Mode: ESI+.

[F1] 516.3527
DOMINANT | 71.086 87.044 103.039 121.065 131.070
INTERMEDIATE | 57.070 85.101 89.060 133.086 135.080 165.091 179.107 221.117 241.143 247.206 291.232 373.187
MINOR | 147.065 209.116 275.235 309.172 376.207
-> [M+NH4]+ of C27H46O8; a weak lead is CCCCCCCCCc1ccc(OCCOCCOCCOCCOCCOCC(=O)O)cc1 or something close to it. Elutes at 416 s.
Structure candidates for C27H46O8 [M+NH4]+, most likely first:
42% CCCCCCCCCc1ccc(OCCOCCOCCOCCOCCOCC(=O)O)cc1
8% CCC(C)CCC(CC)c1ccc(OCCOCCOCCOCCOCCOCC(=O)O)cc1
50% something else
Fragment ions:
57.070: C4H9+
71.086: C5H11+
85.101: C6H13+
87.044: C4H7O2+
103.039: C4H7O3+
121.065: C8H9O+
131.070: C6H11O3+
135.080: C9H11O+
147.065: C6H11O4+
165.091: C10H13O2+
179.107: C11H15O2+
209.116: C12H17O3+
221.117: C13H17O3+
241.143: C13H21O4+
291.232: C19H31O2+
373.187: C18H29O8+

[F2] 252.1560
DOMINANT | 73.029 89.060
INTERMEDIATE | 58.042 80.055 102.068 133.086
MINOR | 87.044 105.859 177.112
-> Low-mass fragments fit 133.086 C6H13O3+, 89.060 C4H9O2+, 87.044 C4H7O2+, 73.029 C3H5O2+. Elutes at 185 s.

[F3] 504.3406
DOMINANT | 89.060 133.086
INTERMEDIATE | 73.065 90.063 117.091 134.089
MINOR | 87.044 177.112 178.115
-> Formula candidates: C24H52NNaO6P+ 0.18. Low-mass fragments fit 133.086 C6H13O3+, 117.091 C6H13O2+, 89.060 C4H9O2+, 87.044 C4H7O2+, 73.065 C4H9O+. Elutes at 198 s.

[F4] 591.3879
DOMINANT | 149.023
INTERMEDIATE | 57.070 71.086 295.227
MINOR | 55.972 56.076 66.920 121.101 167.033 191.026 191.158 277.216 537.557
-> Best ion formula, uncertain: C34H55O8+. Elutes at 434 s.
Fragment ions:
57.070: C4H9+
71.086: C5H11+
121.101: C9H13+
149.023: C8H5O3+
167.033: C8H7O4+
277.216: C18H29O2+
295.227: C18H31O3+

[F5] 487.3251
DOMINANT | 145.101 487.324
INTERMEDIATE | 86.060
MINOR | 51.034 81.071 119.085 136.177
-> Low-mass fragments fit 145.101 C11H13+, 119.085 C9H11+, 86.060 C4H8NO+. Elutes at 406 s.

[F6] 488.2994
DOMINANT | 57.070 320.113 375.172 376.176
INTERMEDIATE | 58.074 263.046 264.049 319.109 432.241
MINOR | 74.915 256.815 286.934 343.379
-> Formula candidates: C28H42NO6+ 0.27. Low-mass fragments fit 57.070 C4H9+. Elutes at 440 s.

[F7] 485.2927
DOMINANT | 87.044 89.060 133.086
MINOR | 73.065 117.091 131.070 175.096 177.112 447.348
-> Composition C22H45O11+; not identified further. Elutes at 200 s.
Structure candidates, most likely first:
30% undecaethylene glycol, OCCOCCOCCOCCOCCOCCOCCOCCOCCOCCOCCO as [M+H-H2O]+
20% C=COCCOCCOCCOCCOCCOCCOCCOCCOCCOCCO as [M+H]+
5% 1,4,7,10,13,16,19,22,25,28,31-undecaoxacyclotritriacontane, C1COCCOCCOCCOCCOCCOCCOCCOCCOCCOCCO1 as [M+H]+
5% CCOCCOCCOCCOCCOCCOCCOCCOCCOCCC(=O)OC as [M+H]+
40% something else
Fragment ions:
73.065: C4H9O+
87.044: C4H7O2+
89.060: C4H9O2+
117.091: C6H13O2+
131.070: C6H11O3+
133.086: C6H13O3+
175.096: C8H15O4+
177.112: C8H17O4+

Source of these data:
Source given for the study: environmental samples
Mass spectrometer: Q Exactive
Preparation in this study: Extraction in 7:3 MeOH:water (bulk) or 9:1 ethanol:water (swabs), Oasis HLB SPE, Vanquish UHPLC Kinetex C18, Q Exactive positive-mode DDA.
Study design: Environmental samples from many habitats (soil, sediment, water, plants, animals) contributed to the Earth Microbiome Project were profiled by untargeted LC-MS/MS. The design is a cross-habitat survey without a single intervention; blanks and QC mixes are included.
Method: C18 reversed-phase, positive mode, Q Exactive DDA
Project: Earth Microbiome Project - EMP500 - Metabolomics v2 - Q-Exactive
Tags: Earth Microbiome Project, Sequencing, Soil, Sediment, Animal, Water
